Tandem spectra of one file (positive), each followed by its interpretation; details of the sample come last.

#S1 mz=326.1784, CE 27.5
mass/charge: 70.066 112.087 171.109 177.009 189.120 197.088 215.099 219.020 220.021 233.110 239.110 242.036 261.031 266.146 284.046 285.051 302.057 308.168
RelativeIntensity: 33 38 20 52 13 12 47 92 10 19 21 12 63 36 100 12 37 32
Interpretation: Neutral losses: H2O to 308.168. Small ions: 112.087 C5H10N3+. No confident formula. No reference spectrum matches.

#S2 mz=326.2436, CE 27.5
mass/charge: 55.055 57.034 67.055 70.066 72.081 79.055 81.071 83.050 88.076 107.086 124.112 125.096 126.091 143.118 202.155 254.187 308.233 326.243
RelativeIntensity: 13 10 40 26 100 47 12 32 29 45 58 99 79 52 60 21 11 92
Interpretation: Neutral losses: H2O to 308.233. Peaks explained: 125.096 C8H13O+, 72.081 C4H10N+. C17H32N3O3+; most likely C17H31N3O3 as [M+H]+. No structure assigned.

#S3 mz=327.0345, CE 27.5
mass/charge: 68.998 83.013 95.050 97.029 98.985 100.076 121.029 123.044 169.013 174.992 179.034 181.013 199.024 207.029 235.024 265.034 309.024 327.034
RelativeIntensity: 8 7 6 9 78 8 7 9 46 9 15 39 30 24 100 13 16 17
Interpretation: Neutral losses: H2O to 309.024. Tentative composition C13H11O10+.

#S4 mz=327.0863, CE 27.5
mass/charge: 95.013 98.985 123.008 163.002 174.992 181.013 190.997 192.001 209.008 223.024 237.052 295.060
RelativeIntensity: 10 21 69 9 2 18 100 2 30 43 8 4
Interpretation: C18H15O6+; most likely C18H14O6 as [M+H]+. No structure assigned.

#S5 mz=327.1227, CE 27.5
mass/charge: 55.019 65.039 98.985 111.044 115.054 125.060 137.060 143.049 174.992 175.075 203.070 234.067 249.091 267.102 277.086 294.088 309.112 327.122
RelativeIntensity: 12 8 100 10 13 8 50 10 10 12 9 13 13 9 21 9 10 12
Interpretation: Fragments: 277.086 C18H13O3+, 137.060 C8H9O2+. Ion formula C19H19O5+; adduct and structure open.

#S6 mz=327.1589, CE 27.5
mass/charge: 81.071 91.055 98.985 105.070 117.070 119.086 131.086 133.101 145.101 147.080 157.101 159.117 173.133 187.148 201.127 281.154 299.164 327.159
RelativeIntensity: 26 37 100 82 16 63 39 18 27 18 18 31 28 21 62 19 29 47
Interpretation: Neutral losses: CO to 299.164, CH2O2 to 281.154. Fragments: 201.127 C14H17O+, 159.117 C12H15+, 131.086 C10H11+, 119.086 C9H11+, 105.070 C8H9+, 91.055 C7H7+. Ion formula C20H23O4+; adduct and structure open.

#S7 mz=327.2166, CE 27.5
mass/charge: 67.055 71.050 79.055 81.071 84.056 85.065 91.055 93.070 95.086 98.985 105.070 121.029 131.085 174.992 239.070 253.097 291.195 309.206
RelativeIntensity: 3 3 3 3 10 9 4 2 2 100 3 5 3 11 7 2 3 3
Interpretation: C18H31O5+; most likely C18H30O5 as [M+H]+. No structure assigned. Much of the strong signal is not assigned to this ion.

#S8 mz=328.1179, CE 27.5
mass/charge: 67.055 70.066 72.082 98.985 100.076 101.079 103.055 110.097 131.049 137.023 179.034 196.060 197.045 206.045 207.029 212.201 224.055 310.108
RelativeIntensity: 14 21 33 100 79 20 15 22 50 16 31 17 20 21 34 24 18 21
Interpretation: Neutral losses: H2O to 310.108. Tentative composition C18H18NO5+.

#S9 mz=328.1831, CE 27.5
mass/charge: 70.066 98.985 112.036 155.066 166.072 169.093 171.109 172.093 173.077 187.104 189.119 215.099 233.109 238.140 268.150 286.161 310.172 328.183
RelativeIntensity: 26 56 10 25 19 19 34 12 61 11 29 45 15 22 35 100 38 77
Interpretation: Neutral losses: H2O to 310.172. No confident formula. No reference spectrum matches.

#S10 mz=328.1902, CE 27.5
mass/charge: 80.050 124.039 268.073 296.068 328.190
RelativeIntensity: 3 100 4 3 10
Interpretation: Tentative composition C20H26NO3+.

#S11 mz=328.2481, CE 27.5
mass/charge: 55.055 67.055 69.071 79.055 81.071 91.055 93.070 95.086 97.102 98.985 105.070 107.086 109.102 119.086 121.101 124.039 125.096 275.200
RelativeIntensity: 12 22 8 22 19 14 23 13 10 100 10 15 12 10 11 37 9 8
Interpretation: Tentative composition C18H34NO4+.

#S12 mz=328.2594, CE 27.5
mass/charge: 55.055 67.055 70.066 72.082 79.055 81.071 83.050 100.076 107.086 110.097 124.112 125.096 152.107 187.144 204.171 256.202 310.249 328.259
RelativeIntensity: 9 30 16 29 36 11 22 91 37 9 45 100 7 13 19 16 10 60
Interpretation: Neutral losses: H2O to 310.249. Tentative composition C17H34N3O3+.

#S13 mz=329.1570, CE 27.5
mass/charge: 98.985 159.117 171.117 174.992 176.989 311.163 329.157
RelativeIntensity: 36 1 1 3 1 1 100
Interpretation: Formula candidates: C14H26NaO7+, score 0.51. The first would be C14H26O7 as [M+Na]+. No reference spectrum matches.

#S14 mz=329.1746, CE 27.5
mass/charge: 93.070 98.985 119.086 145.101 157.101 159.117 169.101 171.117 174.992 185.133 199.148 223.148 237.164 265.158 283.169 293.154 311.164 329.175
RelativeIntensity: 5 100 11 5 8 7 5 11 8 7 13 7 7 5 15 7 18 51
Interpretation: Neutral losses: H2O to 311.164, CH2O2 to 283.169. Ion formula C20H25O4+; adduct and structure open.

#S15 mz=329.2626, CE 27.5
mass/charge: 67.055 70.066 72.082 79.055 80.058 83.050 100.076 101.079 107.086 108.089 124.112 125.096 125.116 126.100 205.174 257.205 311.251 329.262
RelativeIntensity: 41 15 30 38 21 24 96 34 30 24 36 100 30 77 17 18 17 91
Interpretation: Neutral losses: H2O to 311.251. Small ions: 125.096 C8H13O+, 124.112 C8H14N+, 100.076 C5H10NO+. No confident formula. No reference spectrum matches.

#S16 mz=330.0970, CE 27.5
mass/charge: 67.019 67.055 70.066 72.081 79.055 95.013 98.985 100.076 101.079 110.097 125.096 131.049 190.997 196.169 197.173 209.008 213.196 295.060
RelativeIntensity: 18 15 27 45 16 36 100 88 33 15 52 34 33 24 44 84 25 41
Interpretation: Neutral losses: H2O + NH3 to 295.060. Small ions: 125.096 C8H13O+, 100.076 C5H10NO+, 72.081 C4H10N+. No confident formula. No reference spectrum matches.

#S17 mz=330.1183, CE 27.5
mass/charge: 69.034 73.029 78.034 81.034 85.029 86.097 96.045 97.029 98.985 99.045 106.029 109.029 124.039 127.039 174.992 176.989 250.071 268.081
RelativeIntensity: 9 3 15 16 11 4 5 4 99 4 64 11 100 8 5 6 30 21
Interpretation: C14H20NO8+; most likely C14H19NO8 as [M+H]+. No structure assigned. Class: Pyridines and derivatives.
Structure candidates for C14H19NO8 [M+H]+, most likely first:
  19% O=C(OCC1OC(OCCO)C(O)C(O)C1O)c1cccnc1 (in silico)
  81% none of these

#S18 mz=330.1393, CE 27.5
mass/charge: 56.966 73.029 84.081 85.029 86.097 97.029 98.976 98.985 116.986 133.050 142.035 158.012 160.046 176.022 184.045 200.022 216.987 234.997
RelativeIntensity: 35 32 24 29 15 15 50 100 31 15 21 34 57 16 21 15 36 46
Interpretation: Small ions: 85.029 C4H5O2+, 84.081 C5H10N+, 73.029 C3H5O2+. Possible markers: 84.081 (lysine or pipecolate immonium). No confident formula. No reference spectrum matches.

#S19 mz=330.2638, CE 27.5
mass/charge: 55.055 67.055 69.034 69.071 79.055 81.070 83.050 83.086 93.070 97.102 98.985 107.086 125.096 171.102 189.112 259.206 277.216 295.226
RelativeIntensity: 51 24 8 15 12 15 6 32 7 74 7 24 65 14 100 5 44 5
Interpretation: Fragments: 189.112 C9H17O4+, 125.096 C8H13O+, 97.102 C7H13+. C18H36NO4+; most likely C18H32O4 as [M+NH4]+. No structure assigned. Class: Fatty Acyls.
Structure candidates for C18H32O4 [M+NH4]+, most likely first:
  49% 9-[(Z)-non-2-enoxy]-9-oxononanoic acid, CCCCCCC=CCOC(=O)CCCCCCCC(=O)O
  51% none of these

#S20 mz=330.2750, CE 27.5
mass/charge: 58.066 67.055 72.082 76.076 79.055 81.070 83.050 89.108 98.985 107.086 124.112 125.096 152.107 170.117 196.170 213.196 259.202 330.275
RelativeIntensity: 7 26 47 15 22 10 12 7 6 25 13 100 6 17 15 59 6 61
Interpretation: Small ions: 125.096 C8H13O+, 107.086 C8H11+, 79.055 C6H7+. No confident formula. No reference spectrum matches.

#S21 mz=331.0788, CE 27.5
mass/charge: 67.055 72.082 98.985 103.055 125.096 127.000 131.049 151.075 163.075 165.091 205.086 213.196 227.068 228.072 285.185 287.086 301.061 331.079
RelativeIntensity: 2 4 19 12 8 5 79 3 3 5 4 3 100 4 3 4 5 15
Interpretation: Tentative composition C15H16NaO7+.

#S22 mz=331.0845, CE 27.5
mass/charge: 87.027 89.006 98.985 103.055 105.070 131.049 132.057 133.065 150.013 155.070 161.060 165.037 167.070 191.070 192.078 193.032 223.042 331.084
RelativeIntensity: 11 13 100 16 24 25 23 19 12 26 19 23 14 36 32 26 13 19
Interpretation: Small ions: 155.070 C8H11O3+, 105.070 C8H9+, 103.055 C8H7+. No confident formula. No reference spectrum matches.

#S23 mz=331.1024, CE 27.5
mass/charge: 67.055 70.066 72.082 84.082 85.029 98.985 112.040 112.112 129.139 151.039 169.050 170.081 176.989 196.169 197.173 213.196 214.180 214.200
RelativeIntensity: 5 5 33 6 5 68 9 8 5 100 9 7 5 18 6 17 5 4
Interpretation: Neutral losses: C6H12O6 to 151.039. Peaks explained: 169.050 C8H9O4+, 151.039 C8H7O3+, 85.029 C4H5O2+, 67.055 C5H7+. C14H19O9+; most likely C14H18O9 as [M+H]+. No structure assigned. Much of the strong signal is not assigned to this ion.

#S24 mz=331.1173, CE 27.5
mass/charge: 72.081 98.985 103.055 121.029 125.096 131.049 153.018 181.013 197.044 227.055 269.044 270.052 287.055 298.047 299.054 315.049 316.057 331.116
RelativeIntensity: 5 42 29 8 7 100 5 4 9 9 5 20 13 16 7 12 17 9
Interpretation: C18H19O6+; most likely C18H18O6 as [M+H]+. No structure assigned.

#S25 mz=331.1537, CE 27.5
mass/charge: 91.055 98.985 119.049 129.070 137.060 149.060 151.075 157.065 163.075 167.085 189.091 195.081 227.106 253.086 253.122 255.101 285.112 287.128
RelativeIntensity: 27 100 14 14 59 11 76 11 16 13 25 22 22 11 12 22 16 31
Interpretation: Neutral losses: C2H6O to 285.112. C19H23O5+; most likely C19H22O5 as [M+H]+. No structure assigned.

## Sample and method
Source given for the study: Scutellaria barbata
Mass spectrometer: Q Exactive
Project: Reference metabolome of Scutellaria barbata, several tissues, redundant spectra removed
